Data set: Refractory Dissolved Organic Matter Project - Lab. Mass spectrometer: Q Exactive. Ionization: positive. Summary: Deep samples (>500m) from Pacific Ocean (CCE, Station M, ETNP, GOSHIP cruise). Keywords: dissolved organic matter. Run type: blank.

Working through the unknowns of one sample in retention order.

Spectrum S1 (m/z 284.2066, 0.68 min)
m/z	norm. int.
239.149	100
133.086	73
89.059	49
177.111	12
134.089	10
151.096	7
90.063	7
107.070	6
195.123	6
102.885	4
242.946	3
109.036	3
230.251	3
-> Tentatively 3,6,9,12,15-Pentaoxaheptadecan-1-ol, CCOCCOCCOCCOCCOCCO (C12H26O6, [M+NH4]+). Likely class: Organooxygen compounds. Confidence 0.54.
Peak formulas, by exact mass: 89.059: C4H9O2+; 107.070: C4H11O3+; 133.086: C6H13O3+; 151.096: C6H15O4+; 239.149: C10H23O6+ (loss of C2H7N)
Possible structures for C12H26O6 [M+NH4]+ (probability): 3,6,9,12,15-Pentaoxaheptadecan-1-ol, CCOCCOCCOCCOCCOCCO (54%); not listed (46%)

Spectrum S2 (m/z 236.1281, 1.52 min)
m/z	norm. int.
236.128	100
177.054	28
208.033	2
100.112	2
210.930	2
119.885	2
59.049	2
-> Best ion formula, uncertain: C13H18NO3+. Confidence 0.74.
Peak formulas, by exact mass: 59.049: C3H7O+; 100.112: C6H14N+; 177.054: C10H9O3+ (loss of C3H9N); 236.128: precursor

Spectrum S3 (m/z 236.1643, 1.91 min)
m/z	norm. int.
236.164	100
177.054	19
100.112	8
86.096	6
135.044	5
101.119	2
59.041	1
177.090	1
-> Composition C14H22NO2+; not identified further. Confidence 0.91.
Peak formulas, by exact mass: 86.096: C5H12N+; 100.112: C6H14N+; 135.044: C8H7O2+; 236.164: precursor

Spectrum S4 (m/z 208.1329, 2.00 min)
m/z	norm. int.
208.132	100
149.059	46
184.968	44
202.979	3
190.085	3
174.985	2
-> Best ion formula, uncertain: C12H18NO2+. This spectrum alone may not be enough to confirm it. Confidence 0.74.
Peak formulas, by exact mass: 149.059: C9H9O2+ (loss of C3H9N); 208.132: precursor
Possible structures for C12H18NO2 [M]+ (probability): Benzoylcholine, C[N+](C)(C)CCOC(=O)c1ccccc1 (14%); not listed (86%)

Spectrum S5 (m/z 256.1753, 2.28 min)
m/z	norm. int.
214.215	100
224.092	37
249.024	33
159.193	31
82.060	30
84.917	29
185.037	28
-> Best ion formula, uncertain: C10H26NO6+. This ion alone may not settle the call.

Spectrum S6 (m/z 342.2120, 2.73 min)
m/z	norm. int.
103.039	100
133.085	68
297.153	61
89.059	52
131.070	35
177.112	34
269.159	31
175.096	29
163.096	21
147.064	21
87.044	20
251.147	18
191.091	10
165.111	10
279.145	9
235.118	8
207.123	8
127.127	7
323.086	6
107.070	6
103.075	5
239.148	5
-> [M+NH4]+ of C14H28O8; a weak lead is CCOC(=O)COCCOCCOCCOCCOCCO or something close to it. Confidence 0.51.
Peak formulas, by exact mass: 87.044: C4H7O2+; 89.059: C4H9O2+; 103.039: C4H7O3+; 103.075: C5H11O2+; 107.070: C4H11O3+; 131.070: C6H11O3+; 133.085: C6H13O3+; 147.064: C6H11O4+; 163.096: C7H15O4+; 165.111: C7H17O4+; 175.096: C8H15O4+; 177.112: C8H17O4+; 207.123: C9H19O5+; 239.148: C10H23O6+; 269.159: C11H25O7+ (loss of C3H7NO); 297.153: C12H25O8+ (loss of C2H7N)
Possible structures for C14H28O8 [M+NH4]+ (probability): CCOC(=O)COCCOCCOCCOCCOCCO (42%); not listed (58%)

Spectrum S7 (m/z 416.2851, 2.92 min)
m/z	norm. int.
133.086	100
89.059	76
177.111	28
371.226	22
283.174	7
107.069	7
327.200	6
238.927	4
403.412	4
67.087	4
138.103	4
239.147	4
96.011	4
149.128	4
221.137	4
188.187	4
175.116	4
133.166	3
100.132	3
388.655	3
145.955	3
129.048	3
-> Likely formula C18H38O9 ([M+NH4]+, ion C18H42NO9+). Likely class: Organooxygen compounds. Confidence 0.82.
Peak formulas, by exact mass: 89.059: C4H9O2+; 107.069: C4H11O3+; 133.086: C6H13O3+; 177.111: C8H17O4+; 283.174: C12H27O7+; 327.200: C14H31O8+ (loss of C4H11NO); 371.226: C16H35O9+ (loss of C2H7N)
Possible structures for C18H38O9 [M+NH4]+ (probability): 3,6,9,12,15,18,21,24-octaoxahexacosan-1-ol, CCOCCOCCOCCOCCOCCOCCOCCOCCO (41%); not listed (59%)

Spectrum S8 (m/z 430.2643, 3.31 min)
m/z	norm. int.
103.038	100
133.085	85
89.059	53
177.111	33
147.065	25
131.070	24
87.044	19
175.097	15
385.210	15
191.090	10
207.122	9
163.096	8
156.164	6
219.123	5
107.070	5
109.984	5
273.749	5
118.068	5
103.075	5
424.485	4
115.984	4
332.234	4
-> Tentatively CCOC(=O)COCCOCCOCCOCCOCCOCCOCCO (C18H36O10, [M+NH4]+). Likely class: Carboxylic acids and derivatives. Confidence 0.69.
Peak formulas, by exact mass: 87.044: C4H7O2+; 89.059: C4H9O2+; 103.038: C4H7O3+; 103.075: C5H11O2+; 107.070: C4H11O3+; 131.070: C6H11O3+; 133.085: C6H13O3+; 147.065: C6H11O4+; 163.096: C7H15O4+; 175.097: C8H15O4+; 177.111: C8H17O4+; 191.090: C8H15O5+; 207.122: C9H19O5+
Possible structures for C18H36O10 [M+NH4]+ (probability): CCOC(=O)COCCOCCOCCOCCOCCOCCOCCO (69%); COC(=O)CCOCCOCCOCCOCCOCCOCCOCCO (5%); not listed (26%)

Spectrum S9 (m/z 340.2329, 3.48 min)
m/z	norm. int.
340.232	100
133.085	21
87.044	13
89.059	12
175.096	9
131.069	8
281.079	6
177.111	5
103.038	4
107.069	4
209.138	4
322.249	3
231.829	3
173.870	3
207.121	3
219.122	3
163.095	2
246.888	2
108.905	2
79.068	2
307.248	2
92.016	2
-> Best ion formula, uncertain: C15H34NO7+. This spectrum alone may not be enough to confirm it. Confidence 0.59.
Peak formulas, by exact mass: 87.044: C4H7O2+; 89.059: C4H9O2+; 103.038: C4H7O3+; 107.069: C4H11O3+; 131.069: C6H11O3+; 133.085: C6H13O3+; 175.096: C8H15O4+; 177.111: C8H17O4+; 207.121: C9H19O5+; 209.138: C9H21O5+; 340.232: precursor
Possible structures for C15H30O7 [M+NH4]+ (probability): C=CCOCCOCCOCCOCCOCCOCCO (13%); not listed (87%)

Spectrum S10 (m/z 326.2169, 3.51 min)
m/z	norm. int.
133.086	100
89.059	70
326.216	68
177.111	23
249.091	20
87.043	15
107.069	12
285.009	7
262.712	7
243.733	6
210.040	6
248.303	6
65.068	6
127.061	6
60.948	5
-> Likely formula C14H28O7 ([M+NH4]+, ion C14H32NO7+). Confidence 0.89.
Peak formulas, by exact mass: 87.043: C4H7O2+; 89.059: C4H9O2+; 107.069: C4H11O3+; 133.086: C6H13O3+; 177.111: C8H17O4+; 326.216: precursor
Possible structures (probability): 21-Crown-7, C1COCCOCCOCCOCCOCCOCCO1 as [M+NH4]+ (45%); C=COCCOCCOCCOCCOCCOCCO as [M+NH4]+ (12%); 2-methyl-1,3,6,9,12,15,18-heptaoxacycloicosane, CC1OCCOCCOCCOCCOCCOCCO1 as [M+NH4]+ (7%); NCCOCCOCCOCCOCCOCCOCCO as [M+H]+ (3%); not listed (33%)

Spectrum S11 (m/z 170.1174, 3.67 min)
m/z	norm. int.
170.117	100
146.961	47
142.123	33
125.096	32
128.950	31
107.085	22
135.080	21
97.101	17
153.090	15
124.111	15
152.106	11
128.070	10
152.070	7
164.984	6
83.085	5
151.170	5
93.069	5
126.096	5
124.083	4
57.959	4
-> Composition C9H16NO2+; not identified further. This ion alone may not settle the call. Confidence 0.97.
Peak formulas, by exact mass: 83.085: C6H11+ (loss of C3H5NO2); 93.069: C7H9+ (loss of C2H7NO2); 97.101: C7H13+ (loss of C2H3NO2); 107.085: C8H11+ (loss of CH5NO2); 125.096: C8H13O+ (loss of CH3NO); 135.080: C9H11O+ (loss of H2O + NH3); 152.106: C9H14NO+ (loss of H2O); 153.090: C9H13O2+ (loss of NH3); 170.117: precursor

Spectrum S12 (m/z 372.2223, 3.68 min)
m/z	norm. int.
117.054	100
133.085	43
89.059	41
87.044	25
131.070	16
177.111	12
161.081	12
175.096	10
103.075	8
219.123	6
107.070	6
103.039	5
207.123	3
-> [M+NH4]+ of C15H30O9, probably COC(=O)COCCOCCOCCOCCOCCOCCO. Likely class: Carboxylic acids and derivatives. Confidence 0.72.
Peak formulas, by exact mass: 87.044: C4H7O2+; 89.059: C4H9O2+ (*CCOCCO); 103.039: C4H7O3+; 103.075: C5H11O2+; 107.070: C4H11O3+; 117.054: C5H9O3+; 131.070: C6H11O3+; 133.085: C6H13O3+ (*CCOCCOCCO); 161.081: C7H13O4+; 175.096: C8H15O4+; 177.111: C8H17O4+ (*CCOCCOCCOCCO)
Possible structures for C15H30O9 [M+NH4]+ (probability): COC(=O)COCCOCCOCCOCCOCCOCCO (72%); O=C(O)CCOCCOCCOCCOCCOCCOCCO (5%); not listed (23%)

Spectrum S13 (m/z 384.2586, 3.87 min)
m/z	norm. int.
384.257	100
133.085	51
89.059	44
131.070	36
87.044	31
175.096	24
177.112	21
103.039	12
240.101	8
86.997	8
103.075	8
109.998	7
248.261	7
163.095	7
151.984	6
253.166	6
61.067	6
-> Likely formula C17H34O8 ([M+NH4]+, ion C17H38NO8+). Likely class: Organooxygen compounds. Confidence 0.85.
Peak formulas, by exact mass: 87.044: C4H7O2+; 89.059: C4H9O2+; 103.039: C4H7O3+; 103.075: C5H11O2+; 131.070: C6H11O3+; 133.085: C6H13O3+; 163.095: C7H15O4+; 175.096: C8H15O4+; 177.112: C8H17O4+; 253.166: C14H23NO3+•; 384.257: precursor
Possible structures for C17H34O8 [M+NH4]+ (probability): C=C(C)OCCOCCOCCOCCOCCOCCOCCO (20%); CC1(C)OCCOCCOCCOCCOCCOCCOCCO1 (in silico) (15%); not listed (65%)

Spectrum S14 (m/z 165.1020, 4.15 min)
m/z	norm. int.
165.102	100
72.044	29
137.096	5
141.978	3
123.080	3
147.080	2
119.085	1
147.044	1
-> [M+H]+ of C9H12N2O, probably Fenuron, CN(C)C(=O)Nc1ccccc1. Likely class: Benzene and substituted derivatives. Confidence 0.85.
Peak formulas, by exact mass: 72.044: C3H6NO+ (loss of C6H7N); 123.080: C8H11O+ (loss of CH2N2); 165.102: precursor
Possible structures for C9H12N2O [M+H]+ (probability): Fenuron, CN(C)C(=O)Nc1ccccc1 (85%); not listed (15%)

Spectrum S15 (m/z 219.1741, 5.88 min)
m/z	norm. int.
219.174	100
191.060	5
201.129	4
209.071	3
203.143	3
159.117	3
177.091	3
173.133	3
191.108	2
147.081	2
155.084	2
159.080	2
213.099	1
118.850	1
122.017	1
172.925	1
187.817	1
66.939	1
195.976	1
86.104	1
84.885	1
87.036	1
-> Best ion formula, uncertain: C15H23O+. This spectrum alone may not be enough to confirm it.

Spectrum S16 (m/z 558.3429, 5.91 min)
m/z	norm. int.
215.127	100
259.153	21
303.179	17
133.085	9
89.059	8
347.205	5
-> Formula candidates: C32H48NO7+ 0.48. Low-mass fragments fit 133.085 C6H13O3+, 89.059 C4H9O2+.

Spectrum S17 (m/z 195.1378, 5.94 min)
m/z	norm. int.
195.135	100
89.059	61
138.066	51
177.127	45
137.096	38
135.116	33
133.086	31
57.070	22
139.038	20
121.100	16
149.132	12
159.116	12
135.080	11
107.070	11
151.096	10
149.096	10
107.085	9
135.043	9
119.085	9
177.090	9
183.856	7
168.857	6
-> Likely formula C12H18O2 ([M+H]+, ion C12H19O2+). Confidence 0.80.
Peak formulas, by exact mass: 57.070: C4H9+; 107.085: C8H11+ (loss of C4H8O2); 119.085: C9H11+ (loss of C3H8O2); 121.100: C9H13+ (loss of C3H6O2); 135.080: C9H11O+ (loss of C3H8O); 135.116: C10H15+ (loss of C2H4O2); 137.096: C9H13O+ (loss of C3H6O); 149.096: C10H13O+ (loss of C2H6O); 149.132: C11H17+ (loss of CH2O2); 159.116: C12H15+ (loss of 2 H2O); 177.127: C12H17O+ (loss of H2O); 195.135: precursor

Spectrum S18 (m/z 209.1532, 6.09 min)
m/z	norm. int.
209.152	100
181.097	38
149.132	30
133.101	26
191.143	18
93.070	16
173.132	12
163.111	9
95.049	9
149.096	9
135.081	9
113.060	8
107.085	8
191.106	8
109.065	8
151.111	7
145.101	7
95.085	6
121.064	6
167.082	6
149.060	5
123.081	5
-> Likely formula C13H20O2 ([M+H]+, ion C13H21O2+). Confidence 0.85.
Peak formulas, by exact mass: 93.070: C7H9+; 95.049: C6H7O+; 95.085: C7H11+; 107.085: C8H11+; 109.065: C7H9O+; 113.060: C6H9O2+ (loss of C7H12); 121.064: C8H9O+ (loss of C5H12O); 123.081: C8H11O+ (loss of C5H10O); 133.101: C10H13+ (loss of C3H8O2); 135.081: C9H11O+ (loss of C4H10O); 145.101: C11H13+ (loss of C2H8O2); 149.096: C10H13O+ (loss of C3H8O); 149.132: C11H17+ (loss of C2H4O2); 151.111: C10H15O+ (loss of C3H6O); 163.111: C11H15O+ (loss of C2H6O); 173.132: C13H17+ (loss of 2 H2O); 191.143: C13H19O+ (loss of H2O); 209.152: precursor
Possible structures for C13H20O2 [M+H]+ (probability): CC(=O)C=CC12OC1(C)CCCC2(C)C (40%); hydroxy-beta-ionone, CC(=O)C=CC1=C(C)CC(O)CC1(C)C (10%); CC12CCC3(O1)C(C)(C)CC=CC3(C)O2 (4%); not listed (46%)

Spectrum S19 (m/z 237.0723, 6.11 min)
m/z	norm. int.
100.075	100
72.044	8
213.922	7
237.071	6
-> Formula candidates: C8H17N2O2S2+ 0.54. If right, neutral C8H16N2O2S2, [M+H]+. If C8H17N2O2S2+: main product ions: 100.075 C5H10NO+, 72.044 C3H6NO+.

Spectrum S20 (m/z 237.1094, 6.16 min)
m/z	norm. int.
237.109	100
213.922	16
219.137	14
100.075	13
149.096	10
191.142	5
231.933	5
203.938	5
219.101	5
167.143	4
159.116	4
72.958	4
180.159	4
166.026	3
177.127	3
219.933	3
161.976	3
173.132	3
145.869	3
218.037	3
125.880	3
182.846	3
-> Low-mass fragments fit 159.116 C12H15+, 100.075 C5H10NO+.

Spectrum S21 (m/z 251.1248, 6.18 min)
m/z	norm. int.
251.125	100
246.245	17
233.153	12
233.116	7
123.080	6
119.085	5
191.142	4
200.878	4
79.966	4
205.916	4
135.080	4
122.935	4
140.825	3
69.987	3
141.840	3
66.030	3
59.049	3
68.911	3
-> Low-mass fragments fit 123.080 C8H11O+, 59.049 C3H7O+.

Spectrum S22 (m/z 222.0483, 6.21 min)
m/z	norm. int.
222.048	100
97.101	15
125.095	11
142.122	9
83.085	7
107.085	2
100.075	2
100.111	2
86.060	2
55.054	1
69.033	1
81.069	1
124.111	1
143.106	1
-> Tentatively 8-bromooctanamide, NC(=O)CCCCCCCBr (C8H16BrNO, [M+H]+). Likely class: Fatty Acyls. Confidence 0.50.
Peak formulas, by exact mass: 55.054: C4H7+; 69.033: C4H5O+; 81.069: C6H9+; 83.085: C6H11+; 86.060: C4H8NO+; 97.101: C7H13+; 100.075: C5H10NO+; 100.111: C6H14N+; 107.085: C8H11+; 124.111: C8H14N+ (loss of H3BrO); 142.122: C8H16NO+ (loss of HBr); 222.048: precursor
Possible structures for C8H16BrNO [M+H]+ (probability): 8-bromooctanamide, NC(=O)CCCCCCCBr (50%); not listed (50%)
